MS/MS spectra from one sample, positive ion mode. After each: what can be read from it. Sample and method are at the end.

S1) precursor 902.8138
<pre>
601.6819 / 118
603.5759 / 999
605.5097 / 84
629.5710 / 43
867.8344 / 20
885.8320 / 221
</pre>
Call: The ion is C57H108NO6+. Retention 1695 s.

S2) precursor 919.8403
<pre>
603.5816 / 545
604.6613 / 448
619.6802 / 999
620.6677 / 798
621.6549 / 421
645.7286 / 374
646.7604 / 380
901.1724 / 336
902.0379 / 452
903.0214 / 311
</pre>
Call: Best ion formula, uncertain: C57H111N2O6+. Another ion of the same compound would help confirm this. Retention 1731 s.

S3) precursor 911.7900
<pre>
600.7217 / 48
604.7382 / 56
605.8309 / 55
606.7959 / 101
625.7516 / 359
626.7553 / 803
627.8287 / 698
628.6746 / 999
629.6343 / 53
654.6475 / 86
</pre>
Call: Best ion formula, uncertain: C57H106NaO6+. The selected precursor is its M+2 isotope peak. Retention 1733 s.

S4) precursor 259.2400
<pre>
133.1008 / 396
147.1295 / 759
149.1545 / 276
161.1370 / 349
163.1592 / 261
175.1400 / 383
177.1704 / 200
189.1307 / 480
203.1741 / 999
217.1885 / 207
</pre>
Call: Fragments with one fitting formula: 133.1008 C10H13+. Retention 1720 s.

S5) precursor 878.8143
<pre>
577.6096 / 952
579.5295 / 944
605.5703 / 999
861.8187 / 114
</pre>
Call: The ion is C55H108NO6+. Retention 1735 s.

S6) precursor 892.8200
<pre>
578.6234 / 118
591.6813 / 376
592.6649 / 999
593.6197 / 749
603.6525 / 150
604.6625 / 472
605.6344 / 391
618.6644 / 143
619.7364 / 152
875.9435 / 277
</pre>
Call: The ion is C56H108NO6+. The selected precursor is its M+2 isotope peak. Retention 1711 s.

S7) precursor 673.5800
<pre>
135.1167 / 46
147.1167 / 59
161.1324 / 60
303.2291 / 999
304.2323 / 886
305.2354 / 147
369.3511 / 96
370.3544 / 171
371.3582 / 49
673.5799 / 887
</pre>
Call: Fragments with one fitting formula: 161.1324 C12H17+, 147.1167 C11H15+. Retention 1724 s.

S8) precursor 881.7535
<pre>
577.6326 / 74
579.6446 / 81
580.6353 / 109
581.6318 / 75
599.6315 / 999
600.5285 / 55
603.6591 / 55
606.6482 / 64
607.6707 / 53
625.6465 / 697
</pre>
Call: The ion is C55H102NaO6+. A better scan would help confirm this. Retention 1692 s.

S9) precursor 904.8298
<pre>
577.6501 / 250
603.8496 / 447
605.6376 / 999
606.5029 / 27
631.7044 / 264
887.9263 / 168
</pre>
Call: Best ion formula, uncertain: C57H110NO6+. A better scan would help confirm this. Retention 1726 s.

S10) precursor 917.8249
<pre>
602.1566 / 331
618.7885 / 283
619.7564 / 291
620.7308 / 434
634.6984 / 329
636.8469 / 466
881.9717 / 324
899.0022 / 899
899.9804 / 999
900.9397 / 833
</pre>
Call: Best ion formula, uncertain: C57H109N2O6+. Another ion of the same compound would help confirm this. Retention 1692 s.

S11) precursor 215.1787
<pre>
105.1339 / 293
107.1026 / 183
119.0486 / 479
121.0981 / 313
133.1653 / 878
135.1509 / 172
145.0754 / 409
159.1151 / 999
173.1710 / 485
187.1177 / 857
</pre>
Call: Unassigned. Retention 1720 s.

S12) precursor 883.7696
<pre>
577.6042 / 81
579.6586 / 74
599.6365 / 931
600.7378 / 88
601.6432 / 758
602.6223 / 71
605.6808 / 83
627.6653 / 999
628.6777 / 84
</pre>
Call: The ion is C55H104NaO6+. A better scan would help confirm this. Retention 1737 s.

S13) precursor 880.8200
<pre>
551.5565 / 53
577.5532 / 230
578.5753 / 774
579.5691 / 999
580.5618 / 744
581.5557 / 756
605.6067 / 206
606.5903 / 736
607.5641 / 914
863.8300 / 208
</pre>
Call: Best ion formula, uncertain: C55H108NO6+. The selected precursor is its M+2 isotope peak. Retention 1737 s.

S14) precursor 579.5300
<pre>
95.0852 / 319 "C7H11+"
97.1009 / 138 "C7H13+"
109.1010 / 220 "C8H13+"
111.1166 / 70 "C8H15+"
123.1167 / 143 "C9H15+"
137.1324 / 76 "C10H17+"
151.1480 / 33 "C11H19+"
239.2368 / 120 "C16H31O+"
267.2682 / 67 "C18H35O+"
579.5331 / 999 "C37H71O4+ precursor"
</pre>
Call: Best ion formula, uncertain: C37H71O4+. Retention 1732 s.

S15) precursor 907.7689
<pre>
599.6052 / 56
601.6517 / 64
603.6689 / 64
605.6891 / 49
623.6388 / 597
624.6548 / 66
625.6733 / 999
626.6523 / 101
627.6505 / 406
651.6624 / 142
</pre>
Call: The ion is C57H104NaO6+. A better scan would help confirm this. Retention 1706 s.

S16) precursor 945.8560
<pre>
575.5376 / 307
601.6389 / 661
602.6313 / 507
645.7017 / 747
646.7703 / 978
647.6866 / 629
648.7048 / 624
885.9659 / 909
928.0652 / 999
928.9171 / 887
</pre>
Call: Best ion formula, uncertain: C59H113N2O6+. Another ion of the same compound would help confirm this. Retention 1730 s.

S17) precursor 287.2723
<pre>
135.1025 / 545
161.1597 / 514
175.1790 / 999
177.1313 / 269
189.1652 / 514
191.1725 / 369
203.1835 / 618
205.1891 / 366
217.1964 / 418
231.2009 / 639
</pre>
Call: The ion is C21H35+. A better scan would help confirm this. Much of the strong signal is not assigned to this ion. Retention 1719 s.

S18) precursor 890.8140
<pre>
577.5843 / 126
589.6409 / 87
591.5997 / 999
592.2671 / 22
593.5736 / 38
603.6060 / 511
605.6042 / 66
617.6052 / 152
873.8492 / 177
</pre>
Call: Best ion formula, uncertain: C56H108NO6+. Retention 1713 s.

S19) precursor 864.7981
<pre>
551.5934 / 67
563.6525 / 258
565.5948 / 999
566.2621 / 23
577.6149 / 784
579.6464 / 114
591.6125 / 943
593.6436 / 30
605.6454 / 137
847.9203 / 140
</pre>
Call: The ion is C54H106NO6+. A better scan would help confirm this. Retention 1715 s.

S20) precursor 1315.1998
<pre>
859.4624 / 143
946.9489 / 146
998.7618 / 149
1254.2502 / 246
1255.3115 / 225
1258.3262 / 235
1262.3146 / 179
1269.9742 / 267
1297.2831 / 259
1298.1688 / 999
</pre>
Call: Best ion formula, uncertain: C90H156NO4+. Another ion of the same compound would help confirm this. Retention 1717 s.

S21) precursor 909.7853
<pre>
599.5606 / 47 "C37H75O5+"
603.6177 / 57
605.6232 / 97 "C41H81O2+"
607.6093 / 33
625.6214 / 792
626.5859 / 88
627.6033 / 999 "C41H80NaO2+"
628.6069 / 94
629.6249 / 68
653.6100 / 79
</pre>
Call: Ion C57H106NaO6+, likely [M+Na]+ of C57H106O6; structure open. Class: Glycerolipids. A better scan would help confirm this. Retention 1735 s.

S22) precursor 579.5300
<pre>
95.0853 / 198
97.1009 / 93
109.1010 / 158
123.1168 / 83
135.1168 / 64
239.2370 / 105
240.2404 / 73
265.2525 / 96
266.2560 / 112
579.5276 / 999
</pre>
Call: Fragments with one fitting formula: 135.1168 C10H15+, 123.1168 C9H15+, 109.1010 C8H13+, 97.1009 C7H13+, 95.0853 C7H11+. Retention 1697 s.

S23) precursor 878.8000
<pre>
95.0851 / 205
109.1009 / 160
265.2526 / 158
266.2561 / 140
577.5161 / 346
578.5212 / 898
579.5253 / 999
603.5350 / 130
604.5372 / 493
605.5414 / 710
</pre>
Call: Fragments with one fitting formula: 109.1009 C8H13+, 95.0851 C7H11+. Retention 1699 s.

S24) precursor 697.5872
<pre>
135.1167 / 28
147.1167 / 52 "C11H15+"
149.1323 / 28
161.1324 / 51 "C12H17+"
175.1479 / 25
329.2448 / 999 "C20H34NaO2+"
330.2481 / 153
369.3510 / 119 "C27H45+"
370.3542 / 28
697.5884 / 699 "C47H78NaO2+ precursor"
</pre>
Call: Ion C47H78NaO2+, likely [M+Na]+ of C47H78O2; structure open. Class: Steroids and steroid derivatives. Retention 1724 s.

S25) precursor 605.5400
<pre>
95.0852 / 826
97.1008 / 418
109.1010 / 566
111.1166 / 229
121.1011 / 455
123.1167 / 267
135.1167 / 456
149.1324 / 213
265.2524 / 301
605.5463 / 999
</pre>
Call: Candidate ion formulas, none certain: C39H74O2P+ (77% of fragment height). Fragments with one fitting formula: 149.1324 C11H17+, 135.1167 C10H15+, 123.1167 C9H15+, 121.1011 C9H13+, 111.1166 C8H15+, 109.1010 C8H13+, 97.1008 C7H13+, 95.0852 C7H11+. Retention 1698 s.

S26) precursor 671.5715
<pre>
135.1167 / 34
147.1168 / 48 "C11H15+"
149.1324 / 22
161.1323 / 52 "C12H17+"
175.1479 / 31
303.2290 / 999 "C18H32NaO2+"
304.2324 / 121
369.3511 / 148 "C27H45+"
370.3542 / 29
671.5732 / 835 "C45H76NaO2+ precursor"
</pre>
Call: Tentatively the lipid CE 18:2 (C45H76O2, [M+Na]+). Retention 1722 s.

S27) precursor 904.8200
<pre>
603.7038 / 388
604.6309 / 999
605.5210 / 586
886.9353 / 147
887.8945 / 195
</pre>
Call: Best ion formula, uncertain: C57H108NO6+. The selected precursor is its M+2 isotope peak. Retention 1691 s.

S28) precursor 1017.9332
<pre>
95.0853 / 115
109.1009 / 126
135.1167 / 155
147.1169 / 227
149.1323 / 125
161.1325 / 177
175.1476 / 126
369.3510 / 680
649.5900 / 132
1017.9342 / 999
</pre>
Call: Fragments with one fitting formula: 161.1325 C12H17+, 149.1323 C11H17+, 147.1169 C11H15+, 135.1167 C10H15+, 109.1009 C8H13+, 95.0853 C7H11+. Retention 1717 s.

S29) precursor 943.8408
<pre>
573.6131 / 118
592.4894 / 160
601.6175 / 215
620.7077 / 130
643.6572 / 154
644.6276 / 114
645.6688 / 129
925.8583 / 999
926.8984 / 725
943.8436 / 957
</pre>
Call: Best ion formula, uncertain: C59H111N2O6+. Another ion of the same compound would help confirm this. Retention 1698 s.

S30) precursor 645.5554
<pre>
95.0851 / 52 "C7H11+"
109.1009 / 60 "C8H13+"
135.1166 / 86 "C10H15+"
147.1168 / 133 "C11H15+"
149.1323 / 76 "C11H17+"
161.1324 / 150 "C12H17+"
175.1479 / 76 "C13H19+"
277.2134 / 999 "C16H30NaO2+"
369.3510 / 367 "C27H45+"
645.5573 / 498 "C43H74NaO2+ precursor"
</pre>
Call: Tentatively the lipid CE 16:1 (C43H74O2, [M+Na]+). Retention 1710 s.

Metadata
Instrument: LTQ Velos ETD
Method: LC-MS/MS lipidomics positive mode
Run type: pooled QC
Study: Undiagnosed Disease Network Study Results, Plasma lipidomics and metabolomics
